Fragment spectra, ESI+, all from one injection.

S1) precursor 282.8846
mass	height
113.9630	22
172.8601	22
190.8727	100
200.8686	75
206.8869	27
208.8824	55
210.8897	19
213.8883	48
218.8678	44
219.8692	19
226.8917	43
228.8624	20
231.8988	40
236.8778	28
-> Reads as inorganic or metal-containing ion. RT = 16.5 min

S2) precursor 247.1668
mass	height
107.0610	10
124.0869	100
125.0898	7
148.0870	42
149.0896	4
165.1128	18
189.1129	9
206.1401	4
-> Ion formula probably C12H19N6+. RT = 16.2 min.
Fragment ions: m/z 206.1401 C10H16N5+ loss of C2H3N | m/z 189.1129 C10H13N4+ loss of C2H6N2 | m/z 165.1128 C8H13N4+ loss of C4H6N2 | m/z 148.0870 C8H10N3+ loss of C4H9N3 | m/z 124.0869 C6H10N3+ loss of C6H9N3 | m/z 107.0610 C6H7N2+ loss of C6H12N4

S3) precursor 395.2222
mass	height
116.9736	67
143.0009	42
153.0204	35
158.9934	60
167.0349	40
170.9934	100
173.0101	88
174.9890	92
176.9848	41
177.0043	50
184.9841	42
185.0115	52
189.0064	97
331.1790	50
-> Reads as metal adduct ion. This scan alone may not settle the call. RT = 12.4 min

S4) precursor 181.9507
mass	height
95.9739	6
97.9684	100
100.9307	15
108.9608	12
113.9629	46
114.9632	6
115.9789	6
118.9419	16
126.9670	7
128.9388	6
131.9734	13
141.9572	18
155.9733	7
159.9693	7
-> Reads as inorganic or metal-containing ion. RT = 16.5 min

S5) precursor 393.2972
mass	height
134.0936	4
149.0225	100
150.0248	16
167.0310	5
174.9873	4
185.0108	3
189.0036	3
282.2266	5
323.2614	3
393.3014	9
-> Ion formula probably C22H42NaO4+. This scan alone may not settle the call. RT = 13.5 min

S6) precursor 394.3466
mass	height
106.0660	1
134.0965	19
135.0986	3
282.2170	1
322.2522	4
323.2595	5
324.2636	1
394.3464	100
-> Likely DODPA, CC(C)(C)CC(C)(C)c1ccc(Nc2ccc(C(C)(C)CC(C)(C)C)cc2)cc1 (C28H43N, [M+H]+). RT = 14.1 min.
Fragment ions: m/z 394.3464 C28H44N+ (precursor) | m/z 322.2522 C23H32N+ (*C(C)(C)c1ccc(Nc2ccc(C(C)(C)CC(C)(C)C)cc2)cc1) | m/z 134.0965 C9H12N+
Possible structures for C28H43N [M+H]+ (probability): DODPA, CC(C)(C)CC(C)(C)c1ccc(Nc2ccc(C(C)(C)CC(C)(C)C)cc2)cc1 0.71 | CCCCCC(C)(C)c1ccc(Nc2ccc(C(C)(C)CCCCC)cc2)cc1 0.12 | CCC(C)(C)C(C)(C)c1ccc(Nc2ccc(C(C)(C)C(C)(C)CC)cc2)cc1 0.04 | not listed 0.13

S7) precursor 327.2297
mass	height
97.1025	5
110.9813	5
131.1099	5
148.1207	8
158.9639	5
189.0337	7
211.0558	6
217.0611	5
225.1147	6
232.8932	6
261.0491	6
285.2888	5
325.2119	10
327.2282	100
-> Ion formula probably C20H32NaO2+. This scan alone may not settle the call. RT = 10.3 min

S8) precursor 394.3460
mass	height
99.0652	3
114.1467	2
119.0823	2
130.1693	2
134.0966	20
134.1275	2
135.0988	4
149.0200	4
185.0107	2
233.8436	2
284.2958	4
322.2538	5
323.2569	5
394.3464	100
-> Likely DODPA, CC(C)(C)CC(C)(C)c1ccc(Nc2ccc(C(C)(C)CC(C)(C)C)cc2)cc1 (C28H43N, [M+H]+). RT = 13.9 min

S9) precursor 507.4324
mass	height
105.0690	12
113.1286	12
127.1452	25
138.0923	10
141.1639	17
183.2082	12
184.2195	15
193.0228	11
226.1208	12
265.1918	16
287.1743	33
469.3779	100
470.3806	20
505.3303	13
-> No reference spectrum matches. Formula: undetermined. Low-mass fragments fit 141.1639 C10H21+. RT = 14.1 min

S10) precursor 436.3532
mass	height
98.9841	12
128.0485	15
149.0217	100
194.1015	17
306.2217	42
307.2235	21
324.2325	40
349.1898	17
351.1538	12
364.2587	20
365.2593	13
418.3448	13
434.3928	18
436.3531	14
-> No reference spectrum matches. Ranked ion formulas (unconfirmed): C23H51NO4P+ (58% of fragment height). Neutral losses: H2O to 418.3448. RT = 13.4 min

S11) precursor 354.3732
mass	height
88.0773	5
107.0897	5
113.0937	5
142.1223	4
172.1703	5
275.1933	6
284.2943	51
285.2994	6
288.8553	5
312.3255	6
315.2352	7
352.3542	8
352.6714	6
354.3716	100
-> C23H48NO+; most likely C23H47NO as [M+H]+. No structure assigned. RT = 13.8 min.
Fragment ions: m/z 354.3716 C23H48NO+ (precursor) | m/z 312.3255 C20H42NO+ loss of C3H6 | m/z 284.2943 C18H38NO+ loss of C5H10 | m/z 172.1703 C10H22NO+ loss of C13H26 | m/z 142.1223 C8H16NO+ | m/z 88.0773 C4H10NO+
Possible structures for C23H47NO [M+H]+ (probability): amylamine-C18:0, CCCCCCCCCCCCCCCCCC(=O)NCCCCC 0.06 | N-(3-methylbutyl)octadecanamide, CCCCCCCCCCCCCCCCCC(=O)NCCC(C)C 0.04 | not listed 0.90

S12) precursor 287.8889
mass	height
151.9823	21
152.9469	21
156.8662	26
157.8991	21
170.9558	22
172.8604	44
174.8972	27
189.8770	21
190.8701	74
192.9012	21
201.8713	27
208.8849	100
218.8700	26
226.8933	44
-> Reads as inorganic or metal-containing ion. This scan alone may not settle the call. RT = 16.8 min

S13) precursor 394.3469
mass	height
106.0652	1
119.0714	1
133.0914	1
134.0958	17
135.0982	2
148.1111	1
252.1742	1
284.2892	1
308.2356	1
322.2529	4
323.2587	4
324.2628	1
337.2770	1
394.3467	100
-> [M+H]+ of C28H43N; best candidate, uncertain: DODPA, CC(C)(C)CC(C)(C)c1ccc(Nc2ccc(C(C)(C)CC(C)(C)C)cc2)cc1. Likely class: Benzene and substituted derivatives. RT = 14.1 min.
Fragment ions: m/z 394.3467 C28H44N+ (precursor) | m/z 322.2529 C23H32N+ loss of C5H12 | m/z 148.1111 C10H14N+ | m/z 134.0958 C9H12N+ | m/z 106.0652 C7H8N+
Possible structures for C28H43N [M+H]+ (probability): DODPA, CC(C)(C)CC(C)(C)c1ccc(Nc2ccc(C(C)(C)CC(C)(C)C)cc2)cc1 0.70 | CCCCCC(C)(C)c1ccc(Nc2ccc(C(C)(C)CCCCC)cc2)cc1 0.12 | CCC(C)(C)C(C)(C)c1ccc(Nc2ccc(C(C)(C)C(C)(C)CC)cc2)cc1 0.04 | not listed 0.14

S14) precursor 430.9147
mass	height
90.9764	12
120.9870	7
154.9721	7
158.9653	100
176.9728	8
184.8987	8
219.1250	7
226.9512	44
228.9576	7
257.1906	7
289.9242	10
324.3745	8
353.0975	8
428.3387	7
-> Reads as inorganic or metal-containing ion. This scan alone may not settle the call. RT = 16.2 min

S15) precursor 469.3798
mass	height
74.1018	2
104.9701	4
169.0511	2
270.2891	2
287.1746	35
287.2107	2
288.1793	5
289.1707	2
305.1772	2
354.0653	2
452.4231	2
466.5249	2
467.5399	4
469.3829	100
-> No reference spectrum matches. Ranked ion formulas (unconfirmed): C26H55NaO3P+ (42% of fragment height). RT = 13.7 min

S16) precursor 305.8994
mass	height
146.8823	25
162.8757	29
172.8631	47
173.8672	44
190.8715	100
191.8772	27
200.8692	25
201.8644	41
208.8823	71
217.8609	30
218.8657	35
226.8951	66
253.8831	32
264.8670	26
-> Reads as inorganic or metal-containing ion. This scan alone may not settle the call. RT = 16.5 min

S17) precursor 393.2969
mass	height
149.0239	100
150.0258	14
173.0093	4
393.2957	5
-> Ion formula probably C22H42NaO4+. This scan alone may not settle the call. RT = 13.4 min

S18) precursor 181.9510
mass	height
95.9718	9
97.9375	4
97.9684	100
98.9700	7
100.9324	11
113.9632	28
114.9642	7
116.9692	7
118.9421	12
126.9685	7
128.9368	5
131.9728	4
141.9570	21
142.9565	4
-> Reads as inorganic or metal-containing ion. RT = 16.6 min

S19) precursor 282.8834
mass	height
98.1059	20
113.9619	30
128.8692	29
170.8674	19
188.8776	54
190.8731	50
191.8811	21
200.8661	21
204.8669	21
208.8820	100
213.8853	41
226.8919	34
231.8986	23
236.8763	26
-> Reads as inorganic or metal-containing ion. This scan alone may not settle the call. RT = 16.7 min

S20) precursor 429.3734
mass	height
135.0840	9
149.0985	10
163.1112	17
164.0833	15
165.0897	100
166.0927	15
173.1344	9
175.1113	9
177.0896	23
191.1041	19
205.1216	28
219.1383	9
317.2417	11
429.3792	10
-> Ion formula probably C29H49O2+. RT = 14.1 min.
Fragment ions: m/z 219.1383 C14H19O2+ | m/z 205.1216 C13H17O2+ | m/z 177.0896 C11H13O2+ | m/z 175.1113 C12H15O+ | m/z 173.1344 C13H17+ | m/z 165.0897 C10H13O2+ | m/z 163.1112 C11H15O+
Possible structures for C29H48O2 [M+H]+ (probability): C=C(C)CCCC(C)CCCC(C)CCCC1(C)CCc2c(C)c(O)c(C)c(C)c2O1 0.24 | not listed 0.76

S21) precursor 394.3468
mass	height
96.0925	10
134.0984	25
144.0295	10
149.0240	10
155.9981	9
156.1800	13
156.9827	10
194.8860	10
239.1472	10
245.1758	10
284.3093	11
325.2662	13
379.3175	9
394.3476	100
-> Ion formula probably C28H44N+. This scan alone may not settle the call. RT = 13.8 min

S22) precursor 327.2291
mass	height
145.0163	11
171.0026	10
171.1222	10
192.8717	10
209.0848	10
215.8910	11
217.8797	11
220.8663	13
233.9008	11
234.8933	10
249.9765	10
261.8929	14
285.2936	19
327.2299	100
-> Ion formula probably C20H32NaO2+. This scan alone may not settle the call. Much of the strong signal is not assigned to this ion. RT = 12.5 min

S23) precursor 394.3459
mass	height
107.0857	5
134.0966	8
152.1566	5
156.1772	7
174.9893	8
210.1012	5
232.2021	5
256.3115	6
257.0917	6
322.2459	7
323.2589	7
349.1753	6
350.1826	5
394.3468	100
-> Ion formula probably C28H44N+. This scan alone may not settle the call. RT = 13.8 min

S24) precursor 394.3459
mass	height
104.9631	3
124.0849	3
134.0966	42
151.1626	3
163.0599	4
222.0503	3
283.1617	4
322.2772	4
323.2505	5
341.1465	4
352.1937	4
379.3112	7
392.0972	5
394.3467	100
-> Likely DODPA, CC(C)(C)CC(C)(C)c1ccc(Nc2ccc(C(C)(C)CC(C)(C)C)cc2)cc1 (C28H43N, [M+H]+). This scan alone may not settle the call. RT = 13.3 min.
Fragment ions: m/z 394.3467 C28H44N+ (precursor) | m/z 134.0966 C9H12N+
Possible structures for C28H43N [M+H]+ (probability): DODPA, CC(C)(C)CC(C)(C)c1ccc(Nc2ccc(C(C)(C)CC(C)(C)C)cc2)cc1 0.74 | not listed 0.26

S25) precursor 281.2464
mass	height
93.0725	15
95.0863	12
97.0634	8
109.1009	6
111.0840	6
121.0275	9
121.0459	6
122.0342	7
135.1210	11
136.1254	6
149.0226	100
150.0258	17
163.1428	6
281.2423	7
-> The ion is C18H33O2+. This scan alone may not settle the call. Much of the strong signal is not assigned to this ion. RT = 10.6 min

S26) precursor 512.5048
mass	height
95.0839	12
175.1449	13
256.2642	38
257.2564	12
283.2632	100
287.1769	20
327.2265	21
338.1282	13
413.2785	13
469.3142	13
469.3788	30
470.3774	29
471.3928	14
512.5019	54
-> Ion formula probably C32H66NO3+. Much of the strong signal is not assigned to this ion. RT = 12.8 min

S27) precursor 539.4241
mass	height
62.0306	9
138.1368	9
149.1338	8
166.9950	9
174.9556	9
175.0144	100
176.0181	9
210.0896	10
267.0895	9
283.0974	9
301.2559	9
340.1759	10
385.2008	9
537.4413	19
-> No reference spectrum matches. Formula: undetermined. Low-mass fragments fit 149.1338 C11H17+. RT = 14.9 min

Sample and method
Species: Homo sapiens
MS platform: maXis
Run details: blank or medium control
Study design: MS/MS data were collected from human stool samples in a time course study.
Method: maXis instrument, MS/MS
Material: stool
Data set: Human Stool Study from Human Stool
Tags: Human, Time Course, Stool
